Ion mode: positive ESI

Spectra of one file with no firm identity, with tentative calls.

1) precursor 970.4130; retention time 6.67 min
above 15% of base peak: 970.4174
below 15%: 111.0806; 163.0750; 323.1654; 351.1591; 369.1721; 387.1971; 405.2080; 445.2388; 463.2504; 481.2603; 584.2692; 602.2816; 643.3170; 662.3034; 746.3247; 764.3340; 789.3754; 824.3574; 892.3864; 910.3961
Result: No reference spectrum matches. No confident formula. Precursor loses C6H10O4 to 824.3574. Small ions: 111.0806 C7H11O+.

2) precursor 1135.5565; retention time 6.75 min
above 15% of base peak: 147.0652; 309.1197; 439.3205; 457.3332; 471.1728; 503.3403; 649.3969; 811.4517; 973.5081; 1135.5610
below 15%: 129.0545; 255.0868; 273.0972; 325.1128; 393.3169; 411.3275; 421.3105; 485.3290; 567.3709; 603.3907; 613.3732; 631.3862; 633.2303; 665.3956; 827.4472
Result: Tentatively CC1OC(OC2C(CO)OC(OCC3OC(OC4C(OC(=O)C56CCC(C)(C)CC5C5=CCC7C8(C)CC(O)C(O)C(C)(C(=O)O)C8CCC7(C)C5(C)CC6)OC(CO)C(O)C4O)C(O)C(O)C3O)C(O)C2O)C(O)C(O)C1O or a related isomer (C54H86O25, [M+H]+). (p = 0.53).
Possible structures for C54H86O25 [M+H]+ (probability): CC1OC(OC2C(CO)OC(OCC3OC(OC(=O)C45CCC(C)(C)CC4C4=CCC6C7(C)CC(O)C(O)C(C)(C(=O)O)C7CCC6(C)C4(C)CC5)C(OC4OC(CO)C(O)C(O)C4O)C(O)C3O)C(O)C2O)C(O)C(O)C1O 27%; CC1OC(OC2C(CO)OC(OCC3OC(OC4C(OC(=O)C56CCC(C)(C)CC5C5=CCC7C8(C)CC(O)C(O)C(C)(C(=O)O)C8CCC7(C)C5(C)CC6)OC(CO)C(O)C4O)C(O)C(O)C3O)C(O)C2O)C(O)C(O)C1O 7%; CC1OC(OC2C(CO)OC(OCC3OC(OC(=O)C45CCC(C)(C)CC4C4=CCC6C7(C)CC(O)C(OC8OC(CO)C(O)C(O)C8O)C(C)(C(=O)O)C7CCC6(C)C4(C)CC5)C(O)C(O)C3O)C(O)C2O)C(O)C(O)C1O (in silico) 5%; CC1OC(OC2C(OC3C(OC4C(O)CC5(C)C(CCC6(C)C5CC=C5C7CC(C)(C)CCC7(C(=O)OC7OC(CO)C(O)C(O)C7O)CCC56C)C4(C)C(=O)O)OC(CO)C(O)C3O)OC(CO)C(O)C2O)C(O)C(O)C1O 4%; other 57%
Fragment ions: 129.0545: C6H9O3+; 147.0652: C6H11O4+; 255.0868: C12H15O6+; 273.0972: C12H17O7+; 309.1197: C12H21O9+; 325.1128: C12H21O10+; 393.3169: C28H41O+; 411.3275: C28H43O2+; 421.3105: C29H41O2+; 439.3205: C29H43O3+; 457.3332: C29H45O4+; 471.1728: C18H31O14+; 485.3290: C30H45O5+; 503.3403: C30H47O6+; 631.3862: C36H55O9+; 649.3969: C36H57O10+; 665.3956: C29H61O16+; 811.4517: C42H67O15+; 1135.5610: C54H87O25+ (precursor)

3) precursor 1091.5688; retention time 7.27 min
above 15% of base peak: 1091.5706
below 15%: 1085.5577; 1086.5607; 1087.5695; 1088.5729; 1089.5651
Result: Tentative composition C53H87O23+. This scan alone may not settle the call.

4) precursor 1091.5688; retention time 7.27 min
above 15% of base peak: 309.1204; 407.3333; 435.3289; 453.3394; 471.3501; 1073.5625; 1091.5724
below 15%: 129.0548; 147.0657; 255.0883; 273.0982; 279.1091; 295.1046; 389.3229; 395.2964; 423.3281; 425.3434; 437.3446; 441.1636; 455.3545; 471.1733; 557.3867; 581.3878; 585.3819; 599.3987; 603.2175; 603.3937; 617.4097; 749.4531; 765.4493; 779.4628; 911.5067; 927.5031; 929.5217; 941.5166; 959.5262
Result: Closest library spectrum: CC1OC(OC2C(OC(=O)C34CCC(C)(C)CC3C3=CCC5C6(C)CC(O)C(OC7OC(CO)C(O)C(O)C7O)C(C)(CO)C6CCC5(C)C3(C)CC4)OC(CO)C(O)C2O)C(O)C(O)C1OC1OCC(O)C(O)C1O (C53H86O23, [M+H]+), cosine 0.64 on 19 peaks; too weak to name it. No confident formula. Precursor loses C6H12O6 to 911.5067. Small ions: 129.0548 C6H9O3+.

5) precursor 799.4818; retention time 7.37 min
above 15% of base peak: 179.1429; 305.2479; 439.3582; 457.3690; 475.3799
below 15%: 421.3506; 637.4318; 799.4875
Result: Tentative composition C42H71O14+. Class: Steroids and steroid derivatives. (p = 0.73).
Possible structures for C42H70O14 [M+H]+ (probability): CC(CCC(OC1OC(COC2OC(CO)C(O)C(O)C2O)C(O)C(O)C1O)C(C)(C)O)C1CCC2(C)C3CC=C4C(CCC(O)C4(C)C)C3(C)C(=O)CC12C 14%; CC(CCC(OC1OC(CO)C(O)C(O)C1OC1OC(CO)C(O)C(O)C1O)C(C)(C)O)C1CCC2(C)C3CC=C4C(CCC(O)C4(C)C)C3(C)C(=O)CC12C 5%; other 81%
Fragment ions: 179.1429: C12H19O+; 305.2479: C20H33O2+; 439.3582: C30H47O2+; 457.3690: C30H49O3+; 475.3799: C30H51O4+; 637.4318: C36H61O9+; 799.4875: C42H71O14+ (precursor)

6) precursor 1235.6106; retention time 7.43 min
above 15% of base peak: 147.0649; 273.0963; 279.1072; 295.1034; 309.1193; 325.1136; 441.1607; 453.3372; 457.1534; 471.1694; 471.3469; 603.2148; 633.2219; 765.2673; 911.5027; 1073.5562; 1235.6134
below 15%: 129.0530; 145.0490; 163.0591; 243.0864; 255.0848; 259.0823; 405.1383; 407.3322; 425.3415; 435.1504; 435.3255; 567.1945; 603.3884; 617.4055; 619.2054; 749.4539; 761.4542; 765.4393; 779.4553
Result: C59H95O27+; most likely C59H94O27 as [M+H]+. No structure assigned. (p = 0.70).
Fragment ions: 145.0490: C6H9O4+; 147.0649: C6H11O4+; 243.0864: C11H15O6+; 259.0823: C11H15O7+; 273.0963: C12H17O7+; 279.1072: C11H19O8+; 295.1034: C11H19O9+; 309.1193: C12H21O9+; 325.1136: C12H21O10+; 405.1383: C17H25O11+; 407.3322: C29H43O+; 425.3415: C29H45O2+; 435.1504: C18H27O12+; 435.3255: C30H43O2+; 441.1607: C17H29O13+; 453.3372: C30H45O3+; 471.1694: C18H31O14+; 471.3469: C30H47O4+; 749.4539: C34H69O17+; 761.4542: C35H69O17+; 765.2673: C29H49O23+; 779.4553: C42H67O13+; 911.5027: C47H75O17+; 1073.5562: C53H85O22+; 1235.6134: C59H95O27+ (precursor)

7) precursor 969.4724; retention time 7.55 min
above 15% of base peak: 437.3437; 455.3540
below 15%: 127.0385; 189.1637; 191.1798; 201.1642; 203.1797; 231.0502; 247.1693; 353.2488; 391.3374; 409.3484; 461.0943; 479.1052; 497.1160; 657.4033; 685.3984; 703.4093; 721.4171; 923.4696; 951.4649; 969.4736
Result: Tentative composition C48H73O20+. (p = 0.78).
Fragment ions: 189.1637: C14H21+; 191.1798: C14H23+; 201.1642: C15H21+; 203.1797: C15H23+; 231.0502: C9H11O7+; 247.1693: C16H23O2+; 391.3374: C29H43+; 409.3484: C29H45O+; 437.3437: C30H45O2+; 455.3540: C30H47O3+; 461.0943: C18H21O14+; 657.4033: C38H57O9+; 721.4171: C39H61O12+; 923.4696: C47H71O18+ loss of CH2O2; 969.4736: C48H73O20+ (precursor)

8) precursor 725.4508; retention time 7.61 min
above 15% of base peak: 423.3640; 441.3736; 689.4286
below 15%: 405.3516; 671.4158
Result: Tentative composition C39H65O12+. (p = 0.59).
Fragment ions: 405.3516: C30H45+; 423.3640: C30H47O+; 441.3736: C30H49O2+; 671.4158: C39H59O9+ loss of 3 H2O; 689.4286: C39H61O10+ loss of 2 H2O

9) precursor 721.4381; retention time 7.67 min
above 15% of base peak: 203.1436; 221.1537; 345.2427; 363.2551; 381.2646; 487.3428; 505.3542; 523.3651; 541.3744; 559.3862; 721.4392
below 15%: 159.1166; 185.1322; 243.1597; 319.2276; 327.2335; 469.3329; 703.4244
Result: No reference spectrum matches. Tentative formulas, best first: C40H67O7P2+ (score 0.83, explains 100%). If right, neutral C40H66O7P2, [M+H]+. If C40H67O7P2+: main product ions: 703.4244 C40H65O6P2+, 469.3329 C30H45O4+, 363.2551 C22H35O4+, 345.2427 C22H33O3+, 327.2335 C22H31O2+, 319.2276 C20H31O3+, 243.1597 C13H23O4+, 221.1537 C14H21O2+, 203.1436 C14H19O+, 185.1322 C14H17+, 159.1166 C12H15+. Precursor loses C6H10O5 to 559.3862, C6H12O6 to 541.3744.

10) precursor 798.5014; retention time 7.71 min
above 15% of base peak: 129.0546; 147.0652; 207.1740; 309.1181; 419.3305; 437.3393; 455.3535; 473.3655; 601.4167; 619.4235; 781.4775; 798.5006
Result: C42H72NO13+; most likely C42H68O13 as [M+NH4]+. No structure assigned. (p = 0.70).
Possible structures for C42H68O13 [M+NH4]+ (probability): Saikosaponin A, CC1OC(OC2CCC3(C)C(CCC4(C)C3C=CC35OCC6(CCC(C)(C)CC63)C(O)CC45C)C2(C)CO)C(O)C(OC2OC(CO)C(O)C(O)C2O)C1O 49%; Saikosaponin b2, CC1OC(OC2CCC3(C)C(CCC4(C)C3C=CC3=C5CC(C)(C)CCC5(CO)C(O)CC34C)C2(C)CO)C(O)C(OC2OC(CO)C(O)C(O)C2O)C1O 17%; CC1OC(OC2C(OC3CCC4(C)C(CCC5(C)C4CC=C4C6CC(C)(C)CCC6(C(=O)O)CCC45C)C3(C)CO)OC(CO)C(O)C2O)C(O)C(O)C1O 5%; other 29%
Fragment ions: 129.0546: C6H9O3+; 147.0652: C6H11O4+; 207.1740: C14H23O+; 309.1181: C12H21O9+; 419.3305: C30H43O+; 455.3535: C30H47O3+; 473.3655: C30H49O4+; 601.4167: C29H61O12+; 619.4235: C36H59O8+; 781.4775: C42H69O13+ loss of NH3; 798.5006: C42H72NO13+ (precursor)

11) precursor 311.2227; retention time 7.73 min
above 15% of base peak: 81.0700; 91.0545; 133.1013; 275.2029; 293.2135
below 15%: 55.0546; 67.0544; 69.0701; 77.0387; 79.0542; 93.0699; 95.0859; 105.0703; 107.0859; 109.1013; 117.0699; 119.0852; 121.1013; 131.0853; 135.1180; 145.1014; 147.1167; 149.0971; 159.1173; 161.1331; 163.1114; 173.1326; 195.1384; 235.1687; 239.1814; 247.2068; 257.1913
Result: The ion is C18H31O4+. May be an in-source fragment.

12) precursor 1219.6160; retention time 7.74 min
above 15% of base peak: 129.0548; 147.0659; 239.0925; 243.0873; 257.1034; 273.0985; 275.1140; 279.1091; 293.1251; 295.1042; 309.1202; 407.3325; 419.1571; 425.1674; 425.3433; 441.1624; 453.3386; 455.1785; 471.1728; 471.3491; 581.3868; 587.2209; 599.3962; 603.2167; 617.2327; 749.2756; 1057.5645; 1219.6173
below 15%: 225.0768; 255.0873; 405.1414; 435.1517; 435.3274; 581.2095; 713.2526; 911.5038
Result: C59H95O26+; most likely C59H94O26 as [M+H]+. No structure assigned. (p = 0.81).
Fragment ions: 129.0548: C6H9O3+; 147.0659: C6H11O4+; 225.0768: C11H13O5+; 239.0925: C12H15O5+; 243.0873: C11H15O6+; 255.0873: C12H15O6+; 257.1034: C12H17O6+; 273.0985: C12H17O7+; 275.1140: C12H19O7+; 279.1091: C11H19O8+; 293.1251: C12H21O8+; 295.1042: C11H19O9+; 309.1202: C12H21O9+; 405.1414: C17H25O11+; 407.3325: C29H43O+; 419.1571: C18H27O11+; 425.1674: C17H29O12+; 425.3433: C29H45O2+; 435.1517: C18H27O12+; 435.3274: C30H43O2+; 453.3386: C30H45O3+; 471.1728: C18H31O14+; 471.3491: C30H47O4+; 713.2526: C29H45O20+; 749.2756: C29H49O22+; 1219.6173: C59H95O26+ (precursor)

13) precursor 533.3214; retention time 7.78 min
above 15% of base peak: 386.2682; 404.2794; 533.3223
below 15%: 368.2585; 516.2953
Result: Tentative composition C27H46N2NaO7+. (p = 0.68).
Fragment ions: 516.2953: C27H43NNaO7+ loss of NH3; 533.3223: C27H46N2NaO7+ (precursor)

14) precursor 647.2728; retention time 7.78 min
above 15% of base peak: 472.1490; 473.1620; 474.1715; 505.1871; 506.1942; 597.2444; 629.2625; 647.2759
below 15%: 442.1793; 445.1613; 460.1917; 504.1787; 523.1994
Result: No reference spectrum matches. Tentative formulas, best first: C34H39N4O9+ (score 0.22, explains 93%). Precursor loses H2O to 629.2625.

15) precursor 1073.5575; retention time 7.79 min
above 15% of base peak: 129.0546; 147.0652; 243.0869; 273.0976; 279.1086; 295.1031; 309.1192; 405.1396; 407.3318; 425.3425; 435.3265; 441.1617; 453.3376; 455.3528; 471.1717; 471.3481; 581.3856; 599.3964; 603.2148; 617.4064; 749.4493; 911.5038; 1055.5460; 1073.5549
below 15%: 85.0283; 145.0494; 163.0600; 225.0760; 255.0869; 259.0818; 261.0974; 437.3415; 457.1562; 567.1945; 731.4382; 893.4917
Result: C53H85O22+; most likely C53H84O22 as [M+H]+. No structure assigned. Class: Prenol lipids. (p = 0.84).
Fragment ions: 85.0283: C4H5O2+; 129.0546: C6H9O3+; 145.0494: C6H9O4+; 147.0652: C6H11O4+; 163.0600: C6H11O5+; 225.0760: C11H13O5+; 243.0869: C11H15O6+; 255.0869: C12H15O6+; 259.0818: C11H15O7+; 261.0974: C11H17O7+; 273.0976: C12H17O7+; 279.1086: C11H19O8+; 295.1031: C11H19O9+; 309.1192: C12H21O9+; 405.1396: C17H25O11+; 407.3318: C29H43O+; 425.3425: C29H45O2+; 435.3265: C30H43O2+; 437.3415: C30H45O2+; 441.1617: C17H29O13+; 453.3376: C30H45O3+; 455.3528: C30H47O3+; 457.1562: C17H29O14+; 471.1717: C18H31O14+; 471.3481: C30H47O4+; 599.3964: C36H55O7+; 603.2148: C23H39O18+; 617.4064: C36H57O8+; 731.4382: C41H63O11+; 749.4493: C41H65O12+; 893.4917: C47H73O16+; 911.5038: C47H75O17+; 1055.5460: C53H83O21+ loss of H2O; 1073.5549: C53H85O22+ (precursor)
